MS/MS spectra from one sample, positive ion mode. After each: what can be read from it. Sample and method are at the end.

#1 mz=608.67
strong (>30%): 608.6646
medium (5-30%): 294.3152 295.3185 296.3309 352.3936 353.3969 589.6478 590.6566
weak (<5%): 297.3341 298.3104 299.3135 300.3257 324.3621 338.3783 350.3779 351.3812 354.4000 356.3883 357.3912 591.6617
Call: Unassigned. It comes off at 71.2 min.

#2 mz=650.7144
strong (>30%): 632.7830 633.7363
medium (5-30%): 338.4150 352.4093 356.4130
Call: Reads as inorganic or metal-containing ion. It comes off at 74.3 min.

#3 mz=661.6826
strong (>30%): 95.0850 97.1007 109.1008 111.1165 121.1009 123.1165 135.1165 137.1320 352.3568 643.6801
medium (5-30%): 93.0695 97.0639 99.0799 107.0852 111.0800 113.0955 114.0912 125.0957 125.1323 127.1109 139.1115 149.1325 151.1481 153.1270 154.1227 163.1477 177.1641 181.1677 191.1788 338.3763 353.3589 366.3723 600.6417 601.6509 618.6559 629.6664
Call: Low-mass fragments fit 163.1477 C12H19+, 154.1227 C9H16NO+, 151.1481 C11H19+, 149.1325 C11H17+, 139.1115 C9H15O+, 137.1320 C10H17+, 135.1165 C10H15+, 125.1323 C9H17+, 123.1165 C9H15+, 121.1009 C9H13+, 114.0912 C6H12NO+, 111.1165 C8H15+, 109.1008 C8H13+, 107.0852 C8H11+, 97.1007 C7H13+, 95.0850 C7H11+, 93.0695 C7H9+. It comes off at 69.8 min.

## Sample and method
Species: Homo sapiens
Acquired on: LTQ Orbitrap Velos
Preparation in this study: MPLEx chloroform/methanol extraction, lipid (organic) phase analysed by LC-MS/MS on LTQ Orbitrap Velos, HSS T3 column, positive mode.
Run details: method: lipidomics, positive mode, HSS T3 column, LTQ Orbitrap Velos; time: 48 h; material: primary human microvascular endothelial cells; treatment: icMERS-CoV infection; extract: MPLEx chloroform phase (lipids)
Data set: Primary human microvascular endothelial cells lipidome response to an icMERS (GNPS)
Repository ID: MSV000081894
